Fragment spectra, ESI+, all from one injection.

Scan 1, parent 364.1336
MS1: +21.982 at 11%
217.081:225[C8H13N2O5+ (loss of C5H9NO4)] 189.093:102 152.055:999[C4H10NO5+] 148.052:102 136.061:68[C4H10NO4+] 135.030:68 130.054:68 130.048:170 126.052:68 106.046:102 102.054:102[C4H8NO2+] 97.023:68 84.043:177[C4H6NO+] 60.043:102
ID: Tentative composition C13H22N3O9+. The call may need more than this one scan. Retention time: 7.9 min.
Ranked candidates for C13H21N3O9 [M+H]+: Ser-Glu-Glu, NC(CO)C(=O)NC(CCC(=O)O)C(=O)NC(CCC(=O)O)C(=O)O 0.44; other 0.56

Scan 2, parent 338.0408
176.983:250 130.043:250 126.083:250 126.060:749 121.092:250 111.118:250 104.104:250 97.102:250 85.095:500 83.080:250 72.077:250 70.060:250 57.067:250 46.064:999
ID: By mass alone: 111.118 C8H15+, 97.102 C7H13+, 46.064 C2H8N+. Retention time: 7.9 min.

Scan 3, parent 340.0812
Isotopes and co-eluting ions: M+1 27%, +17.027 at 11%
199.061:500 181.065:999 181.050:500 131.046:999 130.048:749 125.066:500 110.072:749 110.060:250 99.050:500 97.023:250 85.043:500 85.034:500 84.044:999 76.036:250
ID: Precursor loses C2H8NO4P to 199.061. By mass alone: 84.044 C4H6NO+. Often a marker: 84.044 (glutamate or glutamine fragment); isomers are possible. Retention time: 7.9 min.

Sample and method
Source: Homo sapiens
Instrument: ABI Sciex 6600 TripleTOF
Sample metadata: strain: PLC/PRF/5 (PLC) hepatocellular carcinoma cell line; material: Cultured cells; genotype: circLARP2 knockout; chromatography: HILIC; ACQUITY UPLC BEH Amide (100 x 2.1mm,1.7um)
Title: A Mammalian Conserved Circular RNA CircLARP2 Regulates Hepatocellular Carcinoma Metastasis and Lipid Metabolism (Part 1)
